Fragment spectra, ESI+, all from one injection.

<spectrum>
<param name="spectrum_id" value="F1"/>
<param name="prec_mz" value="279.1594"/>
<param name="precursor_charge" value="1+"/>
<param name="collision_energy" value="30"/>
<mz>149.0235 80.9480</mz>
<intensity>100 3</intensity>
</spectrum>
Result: Tentatively Dibutyl phthalate, CCCCOC(=O)c1ccccc1C(=O)OCCCC or a related isomer (C16H22O4, [M+H]+). Likely class: Benzene and substituted derivatives. Observed at 108 s.
Structure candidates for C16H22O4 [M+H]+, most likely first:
Dibutyl phthalate, CCCCOC(=O)c1ccccc1C(=O)OCCCC: 40%
Diisobutyl phthalate, CC(C)COC(=O)c1ccccc1C(=O)OCC(C)C: 4%
Octyl hydrogen phthalate, CCCCCCCCOC(=O)c1ccccc1C(=O)O: 4%
other: 52%
Fragment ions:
m/z 149.0235 C8H5O3+

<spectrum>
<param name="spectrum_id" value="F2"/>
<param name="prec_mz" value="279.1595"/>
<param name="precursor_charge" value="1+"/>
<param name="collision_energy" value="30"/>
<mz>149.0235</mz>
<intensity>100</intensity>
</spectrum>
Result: Tentatively Dibutyl phthalate, CCCCOC(=O)c1ccccc1C(=O)OCCCC or a related isomer (C16H22O4, [M+H]+). Likely class: Benzene and substituted derivatives. Observed at 119 s.
Structure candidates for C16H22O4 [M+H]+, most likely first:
Dibutyl phthalate, CCCCOC(=O)c1ccccc1C(=O)OCCCC: 44%
Diisobutyl phthalate, CC(C)COC(=O)c1ccccc1C(=O)OCC(C)C: 4%
Octyl hydrogen phthalate, CCCCCCCCOC(=O)c1ccccc1C(=O)O: 4%
Butyl isobutyl phthalate, CCCCOC(=O)c1ccccc1C(=O)OCC(C)C: 3%
other: 45%
Fragment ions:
m/z 149.0235 C8H5O3+

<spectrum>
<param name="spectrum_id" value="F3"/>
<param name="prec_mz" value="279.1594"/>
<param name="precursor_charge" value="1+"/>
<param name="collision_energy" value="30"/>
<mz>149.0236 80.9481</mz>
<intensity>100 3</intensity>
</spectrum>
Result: Tentatively Dibutyl phthalate, CCCCOC(=O)c1ccccc1C(=O)OCCCC or a related isomer (C16H22O4, [M+H]+). Likely class: Benzene and substituted derivatives. Observed at 115 s.
Structure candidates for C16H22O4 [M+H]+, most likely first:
Dibutyl phthalate, CCCCOC(=O)c1ccccc1C(=O)OCCCC: 44%
Diisobutyl phthalate, CC(C)COC(=O)c1ccccc1C(=O)OCC(C)C: 4%
Octyl hydrogen phthalate, CCCCCCCCOC(=O)c1ccccc1C(=O)O: 4%
Butyl isobutyl phthalate, CCCCOC(=O)c1ccccc1C(=O)OCC(C)C: 3%
other: 45%
Fragment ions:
m/z 149.0236 C8H5O3+

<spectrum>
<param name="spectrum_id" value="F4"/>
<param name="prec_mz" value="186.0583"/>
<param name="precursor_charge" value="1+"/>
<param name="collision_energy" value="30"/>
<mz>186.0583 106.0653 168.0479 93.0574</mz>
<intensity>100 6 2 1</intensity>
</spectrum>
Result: Best ion formula, uncertain: C8H12NO2S+. This spectrum alone may not be enough to confirm it. Observed at 114 s.
Fragment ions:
m/z 93.0574 C6H7N+•
m/z 106.0653 C7H8N+ (CH4O2S lost)
m/z 168.0479 C8H10NOS+ (H2O lost)
m/z 186.0583 precursor

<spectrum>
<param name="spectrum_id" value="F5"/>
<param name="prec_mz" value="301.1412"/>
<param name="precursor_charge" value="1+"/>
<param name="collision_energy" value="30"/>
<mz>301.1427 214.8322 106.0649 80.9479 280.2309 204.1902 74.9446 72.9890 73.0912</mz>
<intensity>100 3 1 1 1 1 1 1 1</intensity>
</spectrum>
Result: The ion is C16H22NaO4+. This scan alone may not settle the call. Observed at 112 s.

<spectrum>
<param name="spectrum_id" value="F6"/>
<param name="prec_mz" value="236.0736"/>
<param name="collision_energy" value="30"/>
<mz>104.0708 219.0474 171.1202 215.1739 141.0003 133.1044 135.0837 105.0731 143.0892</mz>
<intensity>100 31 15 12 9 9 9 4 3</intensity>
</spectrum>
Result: Mass differences fit NH3 to 219.0474. Fragments with one fitting formula: 104.0708 C4H10NO2+. Observed at 121 s.

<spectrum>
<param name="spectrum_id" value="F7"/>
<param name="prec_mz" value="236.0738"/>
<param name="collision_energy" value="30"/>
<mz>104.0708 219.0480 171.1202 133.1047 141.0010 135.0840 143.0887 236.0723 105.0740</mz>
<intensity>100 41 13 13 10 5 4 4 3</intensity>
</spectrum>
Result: Best ion formula, uncertain: C12H14NO2S+. Another ion of the same compound would help confirm this. Observed at 116 s.
Fragment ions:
m/z 141.0010 C6H5O2S+ (C6H9N lost)
m/z 219.0480 C12H11O2S+ (NH3 lost)
m/z 236.0723 precursor

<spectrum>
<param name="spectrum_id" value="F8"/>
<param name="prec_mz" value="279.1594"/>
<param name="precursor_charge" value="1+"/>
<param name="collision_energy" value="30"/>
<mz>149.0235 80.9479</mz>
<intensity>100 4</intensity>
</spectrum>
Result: Tentatively Dibutyl phthalate, CCCCOC(=O)c1ccccc1C(=O)OCCCC or a related isomer (C16H22O4, [M+H]+). Likely class: Benzene and substituted derivatives. Observed at 110 s.
Structure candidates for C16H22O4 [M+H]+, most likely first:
Dibutyl phthalate, CCCCOC(=O)c1ccccc1C(=O)OCCCC: 38%
Diisobutyl phthalate, CC(C)COC(=O)c1ccccc1C(=O)OCC(C)C: 4%
Octyl hydrogen phthalate, CCCCCCCCOC(=O)c1ccccc1C(=O)O: 3%
other: 55%
Fragment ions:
m/z 149.0235 C8H5O3+

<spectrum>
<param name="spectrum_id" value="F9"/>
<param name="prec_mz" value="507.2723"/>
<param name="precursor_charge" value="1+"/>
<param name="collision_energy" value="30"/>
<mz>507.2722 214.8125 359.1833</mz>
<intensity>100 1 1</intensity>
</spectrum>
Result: The ion is C29H40NaO6+. This scan alone may not settle the call. Observed at 115 s.

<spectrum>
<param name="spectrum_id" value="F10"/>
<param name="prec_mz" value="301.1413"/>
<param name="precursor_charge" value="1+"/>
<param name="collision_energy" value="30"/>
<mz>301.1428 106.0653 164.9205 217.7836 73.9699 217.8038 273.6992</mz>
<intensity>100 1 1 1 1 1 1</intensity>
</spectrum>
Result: The ion is C16H22NaO4+. This scan alone may not settle the call. Observed at 124 s.

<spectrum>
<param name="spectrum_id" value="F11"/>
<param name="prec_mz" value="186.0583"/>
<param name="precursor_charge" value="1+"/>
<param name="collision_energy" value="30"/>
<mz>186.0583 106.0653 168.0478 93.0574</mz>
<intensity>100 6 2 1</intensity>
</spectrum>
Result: Best ion formula, uncertain: C8H12NO2S+. This spectrum alone may not be enough to confirm it. Observed at 107 s.
Fragment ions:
m/z 93.0574 C6H7N+•
m/z 106.0653 C7H8N+ (CH4O2S lost)
m/z 168.0478 C8H10NOS+ (H2O lost)
m/z 186.0583 precursor

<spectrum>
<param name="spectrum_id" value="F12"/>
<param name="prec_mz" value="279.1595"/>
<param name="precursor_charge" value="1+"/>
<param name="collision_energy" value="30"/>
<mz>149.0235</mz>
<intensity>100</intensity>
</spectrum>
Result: Tentatively Dibutyl phthalate, CCCCOC(=O)c1ccccc1C(=O)OCCCC or a related isomer (C16H22O4, [M+H]+). Likely class: Benzene and substituted derivatives. Observed at 122 s.
Structure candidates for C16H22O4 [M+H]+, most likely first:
Dibutyl phthalate, CCCCOC(=O)c1ccccc1C(=O)OCCCC: 44%
Diisobutyl phthalate, CC(C)COC(=O)c1ccccc1C(=O)OCC(C)C: 4%
Octyl hydrogen phthalate, CCCCCCCCOC(=O)c1ccccc1C(=O)O: 4%
Butyl isobutyl phthalate, CCCCOC(=O)c1ccccc1C(=O)OCC(C)C: 3%
other: 45%
Fragment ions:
m/z 149.0235 C8H5O3+

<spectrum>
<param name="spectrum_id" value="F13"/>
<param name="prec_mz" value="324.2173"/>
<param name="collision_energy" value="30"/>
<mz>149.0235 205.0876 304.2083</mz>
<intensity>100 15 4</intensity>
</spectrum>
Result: Ion C18H30NO4+, likely [M+NH4]+ of C18H26O4; structure open. Likely class: Benzene and substituted derivatives. Observed at 123 s.
Structure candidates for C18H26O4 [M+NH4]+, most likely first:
1-O-butyl 2-O-hexyl benzene-1,2-dicarboxylate, CCCCCCOC(=O)c1ccccc1C(=O)OCCCC: 12%
other: 88%
Fragment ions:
m/z 149.0235 C8H5O3+

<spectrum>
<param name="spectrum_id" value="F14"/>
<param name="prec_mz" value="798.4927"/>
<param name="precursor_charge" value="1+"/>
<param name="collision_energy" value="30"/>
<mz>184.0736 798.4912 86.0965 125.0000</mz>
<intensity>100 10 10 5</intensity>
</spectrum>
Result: Best ion formula, uncertain: C42H73NO11P+. Likely class: Glycerophospholipids. Observed at 117 s.
Fragment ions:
m/z 86.0965 C5H12N+
m/z 125.0000 C2H6O4P+
m/z 184.0736 C5H15NO4P+
m/z 798.4912 precursor

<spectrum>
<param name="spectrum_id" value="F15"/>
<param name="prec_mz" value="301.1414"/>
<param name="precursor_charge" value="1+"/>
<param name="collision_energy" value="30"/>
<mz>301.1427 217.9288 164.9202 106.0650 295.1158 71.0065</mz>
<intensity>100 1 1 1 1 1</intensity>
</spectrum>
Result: The ion is C16H22NaO4+. This scan alone may not settle the call. Observed at 118 s.

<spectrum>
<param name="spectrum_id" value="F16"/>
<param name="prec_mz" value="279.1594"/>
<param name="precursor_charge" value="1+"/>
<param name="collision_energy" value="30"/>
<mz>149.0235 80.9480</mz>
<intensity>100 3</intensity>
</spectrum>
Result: Tentatively Dibutyl phthalate, CCCCOC(=O)c1ccccc1C(=O)OCCCC or a related isomer (C16H22O4, [M+H]+). Likely class: Benzene and substituted derivatives. Observed at 112 s.
Structure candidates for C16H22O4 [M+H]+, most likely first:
Dibutyl phthalate, CCCCOC(=O)c1ccccc1C(=O)OCCCC: 44%
Diisobutyl phthalate, CC(C)COC(=O)c1ccccc1C(=O)OCC(C)C: 5%
Octyl hydrogen phthalate, CCCCCCCCOC(=O)c1ccccc1C(=O)O: 4%
other: 47%
Fragment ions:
m/z 149.0235 C8H5O3+

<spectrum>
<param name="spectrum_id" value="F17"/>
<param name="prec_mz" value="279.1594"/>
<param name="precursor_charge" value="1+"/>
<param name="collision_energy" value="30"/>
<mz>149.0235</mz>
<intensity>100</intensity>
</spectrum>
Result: Tentatively Dibutyl phthalate, CCCCOC(=O)c1ccccc1C(=O)OCCCC or a related isomer (C16H22O4, [M+H]+). Likely class: Benzene and substituted derivatives. Observed at 124 s.
Structure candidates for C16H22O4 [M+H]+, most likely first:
Dibutyl phthalate, CCCCOC(=O)c1ccccc1C(=O)OCCCC: 44%
Diisobutyl phthalate, CC(C)COC(=O)c1ccccc1C(=O)OCC(C)C: 5%
Octyl hydrogen phthalate, CCCCCCCCOC(=O)c1ccccc1C(=O)O: 4%
Butyl isobutyl phthalate, CCCCOC(=O)c1ccccc1C(=O)OCC(C)C: 4%
other: 43%
Fragment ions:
m/z 149.0235 C8H5O3+

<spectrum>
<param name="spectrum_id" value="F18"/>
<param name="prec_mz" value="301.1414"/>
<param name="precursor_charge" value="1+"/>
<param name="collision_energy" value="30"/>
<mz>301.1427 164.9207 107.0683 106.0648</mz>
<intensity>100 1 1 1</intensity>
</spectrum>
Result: The ion is C16H22NaO4+. This scan alone may not settle the call. Observed at 121 s.

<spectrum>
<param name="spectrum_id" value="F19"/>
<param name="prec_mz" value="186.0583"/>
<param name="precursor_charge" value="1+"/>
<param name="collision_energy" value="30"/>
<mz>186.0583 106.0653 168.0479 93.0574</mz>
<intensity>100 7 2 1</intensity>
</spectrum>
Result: Best ion formula, uncertain: C8H12NO2S+. This spectrum alone may not be enough to confirm it. Observed at 112 s.
Fragment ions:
m/z 93.0574 C6H7N+•
m/z 106.0653 C7H8N+ (CH4O2S lost)
m/z 168.0479 C8H10NOS+ (H2O lost)
m/z 186.0583 precursor

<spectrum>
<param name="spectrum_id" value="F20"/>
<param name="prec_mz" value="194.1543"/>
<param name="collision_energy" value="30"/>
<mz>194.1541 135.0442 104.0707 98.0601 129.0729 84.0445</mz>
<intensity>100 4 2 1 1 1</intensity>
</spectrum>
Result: Best ion formula, uncertain: C12H20NO+. This spectrum alone may not be enough to confirm it. Observed at 109 s.

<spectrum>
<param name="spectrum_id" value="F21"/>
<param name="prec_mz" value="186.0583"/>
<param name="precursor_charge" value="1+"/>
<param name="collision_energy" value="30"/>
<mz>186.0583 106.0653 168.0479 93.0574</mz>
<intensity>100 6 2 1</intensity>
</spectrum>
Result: Best ion formula, uncertain: C8H12NO2S+. This spectrum alone may not be enough to confirm it. Observed at 124 s.
Fragment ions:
m/z 93.0574 C6H7N+•
m/z 106.0653 C7H8N+ (CH4O2S lost)
m/z 168.0479 C8H10NOS+ (H2O lost)
m/z 186.0583 precursor

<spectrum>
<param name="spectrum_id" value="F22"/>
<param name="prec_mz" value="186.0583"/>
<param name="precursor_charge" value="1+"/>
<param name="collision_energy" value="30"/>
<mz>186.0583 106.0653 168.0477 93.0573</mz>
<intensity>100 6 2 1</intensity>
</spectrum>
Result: Best ion formula, uncertain: C8H12NO2S+. This spectrum alone may not be enough to confirm it. Observed at 117 s.
Fragment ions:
m/z 93.0573 C6H7N+•
m/z 106.0653 C7H8N+ (CH4O2S lost)
m/z 168.0477 C8H10NOS+ (H2O lost)
m/z 186.0583 precursor

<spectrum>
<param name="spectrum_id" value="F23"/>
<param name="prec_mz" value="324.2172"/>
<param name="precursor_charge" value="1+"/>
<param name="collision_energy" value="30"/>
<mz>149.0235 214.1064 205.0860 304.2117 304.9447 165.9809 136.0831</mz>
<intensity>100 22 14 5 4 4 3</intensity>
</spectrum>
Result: Ion C18H30NO4+, likely [M+NH4]+ of C18H26O4; structure open. Likely class: Benzene and substituted derivatives. Observed at 110 s.
Structure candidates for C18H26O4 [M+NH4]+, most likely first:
1-O-butyl 2-O-hexyl benzene-1,2-dicarboxylate, CCCCCCOC(=O)c1ccccc1C(=O)OCCCC: 12%
other: 88%
Fragment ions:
m/z 149.0235 C8H5O3+

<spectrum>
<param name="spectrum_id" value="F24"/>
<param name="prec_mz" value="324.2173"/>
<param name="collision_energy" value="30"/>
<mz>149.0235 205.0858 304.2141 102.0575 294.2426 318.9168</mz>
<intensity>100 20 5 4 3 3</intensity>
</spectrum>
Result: Ion C18H30NO4+, likely [M+NH4]+ of C18H26O4; structure open. Likely class: Benzene and substituted derivatives. Observed at 118 s.
Structure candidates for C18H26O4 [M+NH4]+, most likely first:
1-O-butyl 2-O-hexyl benzene-1,2-dicarboxylate, CCCCCCOC(=O)c1ccccc1C(=O)OCCCC: 13%
other: 87%
Fragment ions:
m/z 149.0235 C8H5O3+

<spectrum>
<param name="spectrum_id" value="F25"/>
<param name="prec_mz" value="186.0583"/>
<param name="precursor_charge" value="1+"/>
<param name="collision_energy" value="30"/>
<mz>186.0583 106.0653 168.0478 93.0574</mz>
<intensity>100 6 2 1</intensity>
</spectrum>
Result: Best ion formula, uncertain: C8H12NO2S+. This spectrum alone may not be enough to confirm it. Observed at 110 s.
Fragment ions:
m/z 93.0574 C6H7N+•
m/z 106.0653 C7H8N+ (CH4O2S lost)
m/z 168.0478 C8H10NOS+ (H2O lost)
m/z 186.0583 precursor

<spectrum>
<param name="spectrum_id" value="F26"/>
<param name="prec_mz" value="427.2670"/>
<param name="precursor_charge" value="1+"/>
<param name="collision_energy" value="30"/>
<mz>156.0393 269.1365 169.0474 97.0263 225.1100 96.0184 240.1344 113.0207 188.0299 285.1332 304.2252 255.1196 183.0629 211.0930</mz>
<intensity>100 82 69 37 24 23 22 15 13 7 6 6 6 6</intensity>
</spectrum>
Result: Ion C21H40NaO7+, likely [M+Na]+ of C21H40O7; structure open. Observed at 108 s.
Fragment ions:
m/z 97.0263 C3H6NaO2+
m/z 113.0207 C3H6NaO3+
m/z 169.0474 C6H10NaO4+
m/z 183.0629 C7H12NaO4+
m/z 225.1100 C10H18NaO4+
m/z 269.1365 C12H22NaO5+

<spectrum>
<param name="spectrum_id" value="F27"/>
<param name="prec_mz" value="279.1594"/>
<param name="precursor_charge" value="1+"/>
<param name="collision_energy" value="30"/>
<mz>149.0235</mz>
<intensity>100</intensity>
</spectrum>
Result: Tentatively Dibutyl phthalate, CCCCOC(=O)c1ccccc1C(=O)OCCCC or a related isomer (C16H22O4, [M+H]+). Likely class: Benzene and substituted derivatives. Observed at 117 s.
Structure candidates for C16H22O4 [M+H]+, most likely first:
Dibutyl phthalate, CCCCOC(=O)c1ccccc1C(=O)OCCCC: 44%
Diisobutyl phthalate, CC(C)COC(=O)c1ccccc1C(=O)OCC(C)C: 4%
Octyl hydrogen phthalate, CCCCCCCCOC(=O)c1ccccc1C(=O)O: 4%
other: 48%
Fragment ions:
m/z 149.0235 C8H5O3+

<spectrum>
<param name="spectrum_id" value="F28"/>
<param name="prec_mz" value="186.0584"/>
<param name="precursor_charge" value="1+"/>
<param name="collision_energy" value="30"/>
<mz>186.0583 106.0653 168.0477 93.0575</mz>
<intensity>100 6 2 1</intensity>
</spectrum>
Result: Best ion formula, uncertain: C8H12NO2S+. This spectrum alone may not be enough to confirm it. Observed at 119 s.
Fragment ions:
m/z 93.0575 C6H7N+•
m/z 106.0653 C7H8N+ (CH4O2S lost)
m/z 168.0477 C8H10NOS+ (H2O lost)
m/z 186.0583 precursor

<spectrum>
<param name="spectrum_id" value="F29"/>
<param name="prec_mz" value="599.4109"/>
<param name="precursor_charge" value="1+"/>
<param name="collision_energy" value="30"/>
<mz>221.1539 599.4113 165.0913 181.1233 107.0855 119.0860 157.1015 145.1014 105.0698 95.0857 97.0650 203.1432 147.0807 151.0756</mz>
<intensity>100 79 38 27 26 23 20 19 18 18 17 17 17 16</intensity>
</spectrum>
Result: Best ion formula, uncertain: C40H55O4+. Observed at 119 s.
Fragment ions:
m/z 95.0857 C7H11+
m/z 97.0650 C6H9O+
m/z 105.0698 C8H9+
m/z 107.0855 C8H11+
m/z 119.0860 C9H11+
m/z 145.1014 C11H13+
m/z 147.0807 C10H11O+
m/z 151.0756 C9H11O2+
m/z 157.1015 C12H13+
m/z 165.0913 C10H13O2+
m/z 181.1233 C11H17O2+
m/z 203.1432 C14H19O+
m/z 221.1539 C14H21O2+
m/z 599.4113 precursor

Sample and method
Source: Arabidopsis thaliana
Instrument: Thermo Q Exactive HF hybrid Orbitrap
Material: plant tissue
Method: lipidomics, CSH C18, positive mode
Project: Arabidopsis Nit1 knockout metabolomics
Repository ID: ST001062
